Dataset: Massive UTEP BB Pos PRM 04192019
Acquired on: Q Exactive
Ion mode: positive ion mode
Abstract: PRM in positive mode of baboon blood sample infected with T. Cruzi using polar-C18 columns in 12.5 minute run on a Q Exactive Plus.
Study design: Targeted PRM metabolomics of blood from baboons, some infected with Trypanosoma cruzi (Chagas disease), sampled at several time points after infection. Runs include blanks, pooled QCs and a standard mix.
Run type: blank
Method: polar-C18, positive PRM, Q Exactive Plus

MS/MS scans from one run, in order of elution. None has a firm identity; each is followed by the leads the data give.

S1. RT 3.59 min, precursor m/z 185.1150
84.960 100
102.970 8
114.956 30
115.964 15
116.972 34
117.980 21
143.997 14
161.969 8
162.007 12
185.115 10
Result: Reads as inorganic or metal-containing ion.

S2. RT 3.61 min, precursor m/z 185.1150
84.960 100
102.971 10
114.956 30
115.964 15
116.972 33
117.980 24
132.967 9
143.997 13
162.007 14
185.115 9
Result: Reads as inorganic or metal-containing ion.

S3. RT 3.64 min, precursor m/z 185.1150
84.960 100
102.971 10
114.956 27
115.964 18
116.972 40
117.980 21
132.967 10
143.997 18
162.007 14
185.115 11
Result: Reads as inorganic or metal-containing ion.

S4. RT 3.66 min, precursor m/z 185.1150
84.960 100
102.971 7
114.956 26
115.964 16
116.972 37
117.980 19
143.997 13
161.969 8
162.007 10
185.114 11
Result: Reads as inorganic or metal-containing ion.

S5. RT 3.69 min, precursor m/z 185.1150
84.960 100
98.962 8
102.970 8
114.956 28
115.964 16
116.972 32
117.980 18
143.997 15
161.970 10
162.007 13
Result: Reads as inorganic or metal-containing ion.

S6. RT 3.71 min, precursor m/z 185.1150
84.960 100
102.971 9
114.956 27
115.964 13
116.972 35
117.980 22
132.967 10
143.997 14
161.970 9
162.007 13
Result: Reads as inorganic or metal-containing ion.

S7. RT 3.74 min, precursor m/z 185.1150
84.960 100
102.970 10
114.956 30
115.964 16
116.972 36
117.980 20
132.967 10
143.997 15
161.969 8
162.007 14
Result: Reads as inorganic or metal-containing ion.

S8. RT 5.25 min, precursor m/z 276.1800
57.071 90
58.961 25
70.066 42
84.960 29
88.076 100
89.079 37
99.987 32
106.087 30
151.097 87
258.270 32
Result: Best ion formula, uncertain: C13H26NO5+. A better scan would help confirm this.
Fragment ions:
57.071 = C4H9+
151.097 = C6H15O4+
